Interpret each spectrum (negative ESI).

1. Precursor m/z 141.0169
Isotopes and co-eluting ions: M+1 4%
Top [>50%] at m/z 59.0134 [C2H3O2- loss of C2H3NaO2].
What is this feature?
Ion formula probably C4H6NaO4-. Another ion of the same compound would help confirm this. Eluted at 118 s. Energy setting: 35.

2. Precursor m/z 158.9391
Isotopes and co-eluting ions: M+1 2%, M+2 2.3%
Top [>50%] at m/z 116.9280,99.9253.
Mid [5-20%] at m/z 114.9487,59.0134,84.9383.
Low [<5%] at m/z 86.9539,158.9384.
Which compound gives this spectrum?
Reads as inorganic or metal-containing ion. Eluted at 114 s. Energy setting: 35.

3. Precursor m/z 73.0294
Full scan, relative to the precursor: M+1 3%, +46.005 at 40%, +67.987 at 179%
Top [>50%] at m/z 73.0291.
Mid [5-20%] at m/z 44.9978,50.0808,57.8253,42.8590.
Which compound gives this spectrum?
Ion formula C3H5O2-; adduct and structure open. This scan alone may not settle the call. Eluted at 129 s. Energy setting: 35.

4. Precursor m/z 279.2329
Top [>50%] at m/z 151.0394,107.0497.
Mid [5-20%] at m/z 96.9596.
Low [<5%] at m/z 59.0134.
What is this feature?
Ion formula C18H31O2-; adduct and structure open. Some main peaks are unassigned, so the spectrum may be mixed. The spectrum may be mixed. Eluted at 128 s. Energy setting: 35.

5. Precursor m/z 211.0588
Top [>50%] at m/z 59.0134 [C2H3O2- loss of C6H9NaO3].
Mid [5-20%] at m/z 41.9981,129.0551 [C6H9O3- loss of C2H3NaO2].
What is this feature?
Ion formula probably C8H12NaO5-. Another ion of the same compound would help confirm this. The spectrum may be mixed. Eluted at 116 s. Energy setting: 35.

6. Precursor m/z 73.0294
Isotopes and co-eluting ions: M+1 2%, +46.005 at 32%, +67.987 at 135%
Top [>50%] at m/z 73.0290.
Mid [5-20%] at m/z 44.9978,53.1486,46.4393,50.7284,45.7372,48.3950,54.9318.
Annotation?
Ion formula C3H5O2-; adduct and structure open. This scan alone may not settle the call. Eluted at 124 s. Energy setting: 35.

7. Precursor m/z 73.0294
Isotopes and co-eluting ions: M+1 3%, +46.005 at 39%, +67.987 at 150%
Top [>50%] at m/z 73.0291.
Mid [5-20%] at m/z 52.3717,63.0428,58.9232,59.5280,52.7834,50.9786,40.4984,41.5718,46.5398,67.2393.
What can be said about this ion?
Ion formula probably C3H5O2-. Eluted at 118 s. Energy setting: 35.

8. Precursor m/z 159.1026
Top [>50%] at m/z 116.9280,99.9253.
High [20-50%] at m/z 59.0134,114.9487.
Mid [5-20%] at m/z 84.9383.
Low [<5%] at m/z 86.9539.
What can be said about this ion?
Ion formula C8H15O3-; adduct and structure open. Some main peaks are unassigned, so the spectrum may be mixed. The spectrum may be mixed. Eluted at 116 s. Energy setting: 35.

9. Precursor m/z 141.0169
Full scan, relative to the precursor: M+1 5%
Top [>50%] at m/z 59.0134 [C2H3O2- loss of C2H3NaO2].
What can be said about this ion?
Ion formula C4H6NaO4-; adduct and structure open. Another ion of the same compound would help confirm this. Eluted at 123 s. Energy setting: 35.

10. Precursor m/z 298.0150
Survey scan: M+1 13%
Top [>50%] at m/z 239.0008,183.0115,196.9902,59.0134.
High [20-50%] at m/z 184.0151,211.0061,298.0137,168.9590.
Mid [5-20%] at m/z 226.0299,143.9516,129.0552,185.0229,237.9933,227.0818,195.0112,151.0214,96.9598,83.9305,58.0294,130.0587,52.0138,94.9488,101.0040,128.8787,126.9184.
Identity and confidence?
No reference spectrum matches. Formula: undetermined. By mass alone: 59.0134 C2H3O2-, 58.0294 C2H4NO-. Eluted at 120 s. Energy setting: 35.

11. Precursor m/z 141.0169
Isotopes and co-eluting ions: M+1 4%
Top [>50%] at m/z 59.0134 [C2H3O2- loss of C2H3NaO2].
What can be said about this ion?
Ion formula C4H6NaO4-; adduct and structure open. Another ion of the same compound would help confirm this. Eluted at 133 s. Energy setting: 35.

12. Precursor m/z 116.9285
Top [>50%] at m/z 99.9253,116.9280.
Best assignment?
Reads as inorganic or metal-containing ion. This scan alone may not settle the call. Eluted at 123 s. Energy setting: 35.

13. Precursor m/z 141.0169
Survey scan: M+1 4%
Top [>50%] at m/z 59.0134 [C2H3O2- loss of C2H3NaO2].
Best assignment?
Ion formula C4H6NaO4-; adduct and structure open. Another ion of the same compound would help confirm this. Eluted at 128 s. Energy setting: 35.

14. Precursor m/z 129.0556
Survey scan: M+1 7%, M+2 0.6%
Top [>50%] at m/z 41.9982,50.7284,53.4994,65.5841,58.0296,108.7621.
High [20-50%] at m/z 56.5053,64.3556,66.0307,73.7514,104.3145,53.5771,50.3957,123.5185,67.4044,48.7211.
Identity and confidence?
Ion formula probably C6H9O3-. Some main peaks are unassigned, so the spectrum may be mixed. Eluted at 121 s. Energy setting: 35.

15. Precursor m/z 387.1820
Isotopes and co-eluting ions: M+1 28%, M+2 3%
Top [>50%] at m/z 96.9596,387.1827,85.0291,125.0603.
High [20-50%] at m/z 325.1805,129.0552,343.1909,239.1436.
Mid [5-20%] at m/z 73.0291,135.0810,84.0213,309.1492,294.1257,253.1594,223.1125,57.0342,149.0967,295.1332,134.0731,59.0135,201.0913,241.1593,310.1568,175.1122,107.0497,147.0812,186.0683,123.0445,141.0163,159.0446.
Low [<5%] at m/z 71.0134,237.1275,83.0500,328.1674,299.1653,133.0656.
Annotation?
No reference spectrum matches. Formula: undetermined. Precursor loses CO2 to 343.1909. By mass alone: 149.0967 C10H13O-, 135.0810 C9H11O-, 129.0552 C6H9O3-, 125.0603 C7H9O2-, 123.0445 C7H7O2-, 107.0497 C7H7O-, 85.0291 C4H5O2-, 73.0291 C3H5O2-, 59.0135 C2H3O2-, 57.0342 C3H5O-. Eluted at 120 s. Energy setting: 35.

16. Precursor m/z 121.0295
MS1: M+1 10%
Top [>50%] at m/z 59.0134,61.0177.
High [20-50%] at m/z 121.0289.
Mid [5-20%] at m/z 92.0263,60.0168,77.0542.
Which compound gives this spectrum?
C7H5O2-; most likely C7H6O2 as [M-H]-. No structure assigned. Eluted at 128 s. Energy setting: 35.

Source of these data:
Organism or sample type: Homo sapiens
Instrument: Thermo Orbitrap Fusion Lumos Tribrid
Time: day 28 after CAR T infusion
Method: HILIC negative
Treatment: CD19 CAR T cell therapy
Clinical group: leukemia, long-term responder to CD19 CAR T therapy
Material: bone marrow serum
This injection: outcome: Long-term responders
Dataset: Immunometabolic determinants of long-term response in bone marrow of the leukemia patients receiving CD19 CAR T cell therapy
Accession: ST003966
